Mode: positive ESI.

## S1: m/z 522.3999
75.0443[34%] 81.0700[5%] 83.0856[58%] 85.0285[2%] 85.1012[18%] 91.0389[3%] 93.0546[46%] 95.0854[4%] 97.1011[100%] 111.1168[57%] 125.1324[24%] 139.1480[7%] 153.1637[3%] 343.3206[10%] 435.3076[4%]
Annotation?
A weak lead: MGMG O-18:1, C27H52O8, [M+NH4]+. tR 343 s.
Fragment ions: m/z 343.3206 C21H43O3+; m/z 139.1480 C10H19+; m/z 125.1324 C9H17+; m/z 111.1168 C8H15+; m/z 97.1011 C7H13+; m/z 95.0854 C7H11+; m/z 93.0546 C3H9O3+; m/z 85.1012 C6H13+; m/z 83.0856 C6H11+; m/z 81.0700 C6H9+; m/z 75.0443 C3H7O2+

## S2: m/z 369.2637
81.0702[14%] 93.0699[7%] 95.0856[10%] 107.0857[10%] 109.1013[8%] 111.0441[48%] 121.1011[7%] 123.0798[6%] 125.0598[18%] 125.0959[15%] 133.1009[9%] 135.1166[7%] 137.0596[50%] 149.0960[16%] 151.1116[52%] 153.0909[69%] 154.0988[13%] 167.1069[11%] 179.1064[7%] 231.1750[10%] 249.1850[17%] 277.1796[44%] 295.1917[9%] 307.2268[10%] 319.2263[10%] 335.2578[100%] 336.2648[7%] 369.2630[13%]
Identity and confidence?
Ion C21H37O5+, likely [M+H]+ of C21H36O5; structure open. tR 343 s.
Fragment ions: m/z 369.2630 C21H37O5+ precursor; m/z 319.2263 C20H31O3+ (loss of CH6O2); m/z 307.2268 C19H31O3+ (loss of C2H6O2); m/z 249.1850 C16H25O2+; m/z 179.1064 C11H15O2+; m/z 167.1069 C10H15O2+; m/z 153.0909 C9H13O2+; m/z 151.1116 C10H15O+; m/z 149.0960 C10H13O+; m/z 137.0596 C8H9O2+; m/z 135.1166 C10H15+; m/z 133.1009 C10H13+; m/z 125.0959 C8H13O+; m/z 125.0598 C7H9O2+; m/z 123.0798 C8H11O+; m/z 121.1011 C9H13+; m/z 111.0441 C6H7O2+; m/z 109.1013 C8H13+; m/z 107.0857 C8H11+; m/z 95.0856 C7H11+; m/z 93.0699 C7H9+; m/z 81.0702 C6H9+

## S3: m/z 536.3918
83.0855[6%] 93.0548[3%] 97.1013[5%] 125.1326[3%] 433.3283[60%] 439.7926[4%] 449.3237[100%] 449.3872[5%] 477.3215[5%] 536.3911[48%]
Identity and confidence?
Tentative composition C29H55NNaO6+. This scan alone may not settle the call. tR 348 s.
Fragment ions: m/z 536.3911 C29H55NNaO6+ precursor; m/z 449.3237 C25H46NaO5+ (loss of C4H9NO); m/z 433.3283 C25H46NaO4+; m/z 97.1013 C7H13+; m/z 83.0855 C6H11+

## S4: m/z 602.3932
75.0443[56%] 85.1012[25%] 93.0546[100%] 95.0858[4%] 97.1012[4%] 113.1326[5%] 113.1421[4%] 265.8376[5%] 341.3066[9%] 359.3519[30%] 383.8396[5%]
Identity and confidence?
Fragments with one fitting formula: 113.1326 C8H17+, 93.0546 C3H9O3+, 85.1012 C6H13+, 75.0443 C3H7O2+. tR 348 s.

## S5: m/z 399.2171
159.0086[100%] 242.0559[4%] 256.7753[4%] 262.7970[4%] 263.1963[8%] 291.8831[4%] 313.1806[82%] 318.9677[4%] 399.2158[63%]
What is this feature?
Tentative composition C19H36NaO5S+. tR 354 s.
Fragment ions: m/z 399.2158 C19H36NaO5S+ precursor; m/z 313.1806 C15H30NaO3S+ (loss of C4H6O2)

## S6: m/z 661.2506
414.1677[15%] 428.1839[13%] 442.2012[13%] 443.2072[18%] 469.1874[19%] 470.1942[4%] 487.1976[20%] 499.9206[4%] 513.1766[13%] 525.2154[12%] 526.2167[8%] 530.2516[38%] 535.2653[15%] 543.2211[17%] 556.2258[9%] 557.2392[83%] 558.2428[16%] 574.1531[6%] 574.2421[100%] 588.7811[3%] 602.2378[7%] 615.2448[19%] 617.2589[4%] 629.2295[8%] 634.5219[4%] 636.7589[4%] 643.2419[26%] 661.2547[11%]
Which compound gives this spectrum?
Tentative composition C34H37N4O10+. tR 357 s.
Fragment ions: m/z 661.2547 C34H37N4O10+ precursor; m/z 643.2419 C34H35N4O9+ (loss of H2O); m/z 617.2589 C33H37N4O8+ (loss of CO2); m/z 615.2448 C33H35N4O8+ (loss of CH2O2); m/z 526.2167 C27H32N3O8+; m/z 442.2012 C28H28NO4+
Ranked candidates for C34H36N4O10 [M+H]+: Cc1c2[nH]c(c1CCC(=O)O)C=c1[nH]c(c(C)c1CCC(=O)O)=CC1=C(O)C(C)(CC(=O)O)C(=CC3=NC(=C2)C(C)(CC(=O)O)C3=O)N1 (49%); none of these (51%)

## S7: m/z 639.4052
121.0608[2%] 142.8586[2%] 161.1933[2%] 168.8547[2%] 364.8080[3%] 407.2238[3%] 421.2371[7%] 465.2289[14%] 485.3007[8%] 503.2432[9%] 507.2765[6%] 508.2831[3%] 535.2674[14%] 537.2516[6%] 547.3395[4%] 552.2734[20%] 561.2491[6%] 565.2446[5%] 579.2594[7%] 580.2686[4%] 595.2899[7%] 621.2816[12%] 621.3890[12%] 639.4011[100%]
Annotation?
Tentative composition C40H56NaO5+. Another ion of the same compound would help confirm this. tR 357 s.

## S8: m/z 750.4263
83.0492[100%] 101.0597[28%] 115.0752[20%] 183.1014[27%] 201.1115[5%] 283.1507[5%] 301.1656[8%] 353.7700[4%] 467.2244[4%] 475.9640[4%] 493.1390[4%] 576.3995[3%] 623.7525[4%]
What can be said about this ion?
Tentative composition C36H64NO15+. Another ion of the same compound would help confirm this. tR 363 s.
Fragment ions: m/z 301.1656 C15H25O6+; m/z 201.1115 C10H17O4+; m/z 183.1014 C10H15O3+; m/z 115.0752 C6H11O2+; m/z 101.0597 C5H9O2+; m/z 83.0492 C5H7O+

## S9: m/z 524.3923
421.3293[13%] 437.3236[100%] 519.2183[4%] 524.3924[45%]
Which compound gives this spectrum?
Tentative composition C28H55NNaO6+. This scan alone may not settle the call. tR 371 s.
Fragment ions: m/z 524.3924 C28H55NNaO6+ precursor; m/z 437.3236 C24H46NaO5+ (loss of C4H9NO); m/z 421.3293 C24H46NaO4+

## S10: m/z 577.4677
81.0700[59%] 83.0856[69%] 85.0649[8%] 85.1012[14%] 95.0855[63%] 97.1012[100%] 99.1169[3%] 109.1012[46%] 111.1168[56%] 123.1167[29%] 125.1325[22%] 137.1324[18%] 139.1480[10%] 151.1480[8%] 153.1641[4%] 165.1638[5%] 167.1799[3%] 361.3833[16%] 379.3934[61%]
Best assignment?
[M+H]+ of C32H64O8; probably CC(O)CCCCCCCCCCCCCCCCCCCCCC(O)CCOC1OC(CO)C(O)C(O)C1O or a near isomer. Class: Fatty Acyls. tR 371 s.
Fragment ions: m/z 379.3934 C26H51O+; m/z 165.1638 C12H21+; m/z 151.1480 C11H19+; m/z 139.1480 C10H19+; m/z 137.1324 C10H17+; m/z 125.1325 C9H17+; m/z 123.1167 C9H15+; m/z 111.1168 C8H15+; m/z 109.1012 C8H13+; m/z 97.1012 C7H13+; m/z 95.0855 C7H11+; m/z 85.1012 C6H13+; m/z 85.0649 C5H9O+; m/z 83.0856 C6H11+; m/z 81.0700 C6H9+
Ranked candidates for C32H64O8 [M+H]+: CC(O)CCCCCCCCCCCCCCCCCCCCCC(O)CCOC1OC(CO)C(O)C(O)C1O (77%); none of these (23%)

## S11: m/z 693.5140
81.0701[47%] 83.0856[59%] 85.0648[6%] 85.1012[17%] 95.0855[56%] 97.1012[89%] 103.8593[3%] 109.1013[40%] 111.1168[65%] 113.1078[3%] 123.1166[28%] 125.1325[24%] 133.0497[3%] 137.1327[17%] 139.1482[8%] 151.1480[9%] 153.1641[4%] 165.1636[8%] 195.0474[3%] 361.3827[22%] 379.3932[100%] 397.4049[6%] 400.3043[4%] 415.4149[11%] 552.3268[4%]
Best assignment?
Tentative composition C37H73O11+. tR 373 s.
Fragment ions: m/z 415.4149 C26H55O3+; m/z 397.4049 C26H53O2+; m/z 379.3932 C26H51O+; m/z 361.3827 C26H49+; m/z 165.1636 C12H21+; m/z 151.1480 C11H19+; m/z 139.1482 C10H19+; m/z 137.1327 C10H17+; m/z 125.1325 C9H17+; m/z 123.1166 C9H15+; m/z 111.1168 C8H15+; m/z 109.1013 C8H13+; m/z 97.1012 C7H13+; m/z 95.0855 C7H11+; m/z 85.1012 C6H13+; m/z 85.0648 C5H9O+; m/z 83.0856 C6H11+; m/z 81.0701 C6H9+

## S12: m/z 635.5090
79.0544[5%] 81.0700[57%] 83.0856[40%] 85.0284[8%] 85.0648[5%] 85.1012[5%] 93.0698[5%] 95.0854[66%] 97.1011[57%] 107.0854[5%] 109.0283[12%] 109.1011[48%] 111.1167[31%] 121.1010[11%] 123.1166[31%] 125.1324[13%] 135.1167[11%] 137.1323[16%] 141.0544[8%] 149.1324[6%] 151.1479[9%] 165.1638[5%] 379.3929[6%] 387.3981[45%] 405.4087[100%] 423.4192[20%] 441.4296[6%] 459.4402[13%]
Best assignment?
Tentative composition C35H71O9+. tR 373 s.
Fragment ions: m/z 459.4402 C28H59O4+; m/z 441.4296 C28H57O3+; m/z 423.4192 C28H55O2+; m/z 379.3929 C26H51O+; m/z 165.1638 C12H21+; m/z 151.1479 C11H19+; m/z 149.1324 C11H17+; m/z 141.0544 C7H9O3+; m/z 137.1323 C10H17+; m/z 135.1167 C10H15+; m/z 125.1324 C9H17+; m/z 123.1166 C9H15+; m/z 121.1010 C9H13+; m/z 111.1167 C8H15+; m/z 109.1011 C8H13+; m/z 109.0283 C6H5O2+; m/z 107.0854 C8H11+; m/z 97.1011 C7H13+; m/z 95.0854 C7H11+; m/z 93.0698 C7H9+; m/z 85.1012 C6H13+; m/z 85.0648 C5H9O+; m/z 85.0284 C4H5O2+; m/z 83.0856 C6H11+; m/z 81.0700 C6H9+; m/z 79.0544 C6H7+

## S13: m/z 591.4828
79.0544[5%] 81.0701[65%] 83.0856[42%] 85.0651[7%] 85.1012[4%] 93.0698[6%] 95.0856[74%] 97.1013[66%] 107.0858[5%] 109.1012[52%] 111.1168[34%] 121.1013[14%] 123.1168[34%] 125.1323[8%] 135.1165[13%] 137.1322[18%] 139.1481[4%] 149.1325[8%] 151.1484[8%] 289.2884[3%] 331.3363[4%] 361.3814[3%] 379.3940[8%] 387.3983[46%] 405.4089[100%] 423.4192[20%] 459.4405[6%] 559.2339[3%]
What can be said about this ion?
Ion C33H67O8+, likely [M+H]+ of C33H66O8; structure open. tR 373 s.
Fragment ions: m/z 459.4405 C28H59O4+; m/z 423.4192 C28H55O2+; m/z 379.3940 C26H51O+; m/z 151.1484 C11H19+; m/z 149.1325 C11H17+; m/z 139.1481 C10H19+; m/z 137.1322 C10H17+; m/z 135.1165 C10H15+; m/z 125.1323 C9H17+; m/z 123.1168 C9H15+; m/z 121.1013 C9H13+; m/z 111.1168 C8H15+; m/z 109.1012 C8H13+; m/z 107.0858 C8H11+; m/z 97.1013 C7H13+; m/z 95.0856 C7H11+; m/z 93.0698 C7H9+; m/z 85.1012 C6H13+; m/z 85.0651 C5H9O+; m/z 83.0856 C6H11+; m/z 81.0701 C6H9+; m/z 79.0544 C6H7+
Ranked candidates for C33H66O8 [M+H]+: CC(O)CC(O)CCCCCCCCCCCCCCCCCCCCCC(O)CCOC1OCC(O)C(O)C1O (in silico) (13%); none of these (87%)

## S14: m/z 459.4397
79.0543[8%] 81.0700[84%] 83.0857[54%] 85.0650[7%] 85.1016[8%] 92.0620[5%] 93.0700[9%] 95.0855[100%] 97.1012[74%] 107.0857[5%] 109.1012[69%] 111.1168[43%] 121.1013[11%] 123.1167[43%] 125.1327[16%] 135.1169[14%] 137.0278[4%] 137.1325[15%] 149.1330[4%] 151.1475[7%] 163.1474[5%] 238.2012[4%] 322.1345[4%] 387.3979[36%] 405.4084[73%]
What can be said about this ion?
[M+H]+ of C28H58O4; a weak lead is octacosane-1,3,25,27-tetrol, CC(O)CC(O)CCCCCCCCCCCCCCCCCCCCCC(O)CCO or something close to it. tR 374 s.
Fragment ions: m/z 405.4084 C28H53O+ (loss of 3 H2O); m/z 387.3979 C28H51+ (loss of H8O4); m/z 163.1474 C12H19+; m/z 151.1475 C11H19+; m/z 149.1330 C11H17+; m/z 137.1325 C10H17+; m/z 135.1169 C10H15+; m/z 125.1327 C9H17+; m/z 123.1167 C9H15+; m/z 121.1013 C9H13+; m/z 111.1168 C8H15+; m/z 109.1012 C8H13+; m/z 107.0857 C8H11+; m/z 97.1012 C7H13+; m/z 95.0855 C7H11+; m/z 93.0700 C7H9+; m/z 85.1016 C6H13+; m/z 85.0650 C5H9O+; m/z 83.0857 C6H11+; m/z 81.0700 C6H9+; m/z 79.0543 C6H7+
Ranked candidates for C28H58O4 [M+H]+: octacosane-1,3,25,27-tetrol, CC(O)CC(O)CCCCCCCCCCCCCCCCCCCCCC(O)CCO (26%); OCCCC(O)CCCCCCCCCCCCCCCCCCCCCC(O)CCO (in silico) (3%); none of these (71%)

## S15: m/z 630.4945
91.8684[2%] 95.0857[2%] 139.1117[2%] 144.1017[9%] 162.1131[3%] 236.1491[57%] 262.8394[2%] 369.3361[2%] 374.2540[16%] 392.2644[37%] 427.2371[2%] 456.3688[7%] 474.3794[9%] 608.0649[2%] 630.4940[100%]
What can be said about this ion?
Tentative composition C35H68NO8+. tR 375 s.
Fragment ions: m/z 630.4940 C35H68NO8+ precursor; m/z 474.3794 C26H52NO6+; m/z 456.3688 C26H50NO5+; m/z 392.2644 C19H38NO7+; m/z 374.2540 C19H36NO6+; m/z 369.3361 C23H45O3+; m/z 236.1491 C10H22NO5+; m/z 162.1131 C7H16NO3+; m/z 144.1017 C7H14NO2+

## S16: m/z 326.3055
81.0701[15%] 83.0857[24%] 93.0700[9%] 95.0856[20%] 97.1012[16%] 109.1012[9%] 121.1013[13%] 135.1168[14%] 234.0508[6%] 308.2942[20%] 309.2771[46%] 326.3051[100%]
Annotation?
Ion formula C20H40NO2+; adduct and structure open. Class: Organonitrogen compounds. tR 376 s.
Fragment ions: m/z 326.3051 C20H40NO2+ precursor; m/z 308.2942 C20H38NO+ (loss of H2O); m/z 135.1168 C10H15+; m/z 121.1013 C9H13+; m/z 109.1012 C8H13+; m/z 97.1012 C7H13+; m/z 95.0856 C7H11+; m/z 93.0700 C7H9+; m/z 83.0857 C6H11+; m/z 81.0701 C6H9+

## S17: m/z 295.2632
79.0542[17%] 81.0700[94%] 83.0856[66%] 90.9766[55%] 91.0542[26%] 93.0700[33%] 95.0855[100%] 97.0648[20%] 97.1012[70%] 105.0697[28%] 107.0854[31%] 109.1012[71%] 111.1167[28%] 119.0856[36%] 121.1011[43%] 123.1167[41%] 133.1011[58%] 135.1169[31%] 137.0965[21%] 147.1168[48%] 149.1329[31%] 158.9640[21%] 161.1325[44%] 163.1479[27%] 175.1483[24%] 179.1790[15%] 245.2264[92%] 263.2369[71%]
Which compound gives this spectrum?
A weak lead: FA 18:1;O methyl ester, C19H36O3, [M+H-H2O]+. tR 383 s.
Fragment ions: m/z 263.2369 C18H31O+ (loss of CH4O); m/z 245.2264 C18H29+ (loss of CH6O2); m/z 179.1790 C13H23+; m/z 163.1479 C12H19+; m/z 161.1325 C12H17+; m/z 149.1329 C11H17+; m/z 147.1168 C11H15+; m/z 137.0965 C9H13O+; m/z 135.1169 C10H15+; m/z 133.1011 C10H13+; m/z 123.1167 C9H15+; m/z 121.1011 C9H13+; m/z 119.0856 C9H11+; m/z 111.1167 C8H15+; m/z 109.1012 C8H13+; m/z 107.0854 C8H11+; m/z 105.0697 C8H9+; m/z 97.1012 C7H13+; m/z 97.0648 C6H9O+; m/z 95.0855 C7H11+; m/z 93.0700 C7H9+; m/z 91.0542 C7H7+; m/z 83.0856 C6H11+; m/z 81.0700 C6H9+; m/z 79.0542 C6H7+

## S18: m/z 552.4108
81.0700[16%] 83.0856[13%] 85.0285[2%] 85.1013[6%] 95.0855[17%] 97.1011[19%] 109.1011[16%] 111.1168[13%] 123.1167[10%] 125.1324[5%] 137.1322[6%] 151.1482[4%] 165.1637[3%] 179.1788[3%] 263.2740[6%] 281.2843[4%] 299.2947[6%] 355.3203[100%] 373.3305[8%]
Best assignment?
Candidate ion formulas, none certain: C28H58NO9+ (100% of fragment height). The first would be C28H54O9 as [M+NH4]+. If C28H58NO9+: peaks explained: 373.3305 C22H45O4+, 355.3203 C22H43O3+, 299.2947 C19H39O2+, 263.2740 C19H35+, 151.1482 C11H19+, 137.1322 C10H17+, 125.1324 C9H17+, 123.1167 C9H15+, 111.1168 C8H15+, 109.1011 C8H13+, 97.1011 C7H13+, 95.0855 C7H11+, 85.1013 C6H13+, 83.0856 C6H11+, 81.0700 C6H9+. tR 385 s.

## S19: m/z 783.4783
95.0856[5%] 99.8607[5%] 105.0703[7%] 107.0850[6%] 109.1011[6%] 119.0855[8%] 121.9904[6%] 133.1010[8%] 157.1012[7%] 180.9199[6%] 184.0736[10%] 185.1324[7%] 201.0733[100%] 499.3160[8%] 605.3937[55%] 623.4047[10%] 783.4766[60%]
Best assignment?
Ion C47H68NaO8+, likely [M+Na]+ of C47H68O8; structure open. tR 388 s.
Fragment ions: m/z 783.4766 C47H68NaO8+ precursor; m/z 623.4047 C40H56NaO4+; m/z 499.3160 C32H44NaO3+; m/z 201.0733 C7H14NaO5+; m/z 185.1324 C14H17+; m/z 157.1012 C12H13+; m/z 133.1010 C10H13+; m/z 119.0855 C9H11+; m/z 109.1011 C8H13+; m/z 107.0850 C8H11+; m/z 105.0703 C8H9+; m/z 95.0856 C7H11+

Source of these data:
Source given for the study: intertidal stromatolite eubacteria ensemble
Mass spectrometer: Q Exactive
Preparation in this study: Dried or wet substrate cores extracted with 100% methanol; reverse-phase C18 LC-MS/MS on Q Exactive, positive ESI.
Extract: methanol (100%)
Method: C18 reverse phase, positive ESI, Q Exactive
Material: stromatolite substrate core
Core depth: top
Title: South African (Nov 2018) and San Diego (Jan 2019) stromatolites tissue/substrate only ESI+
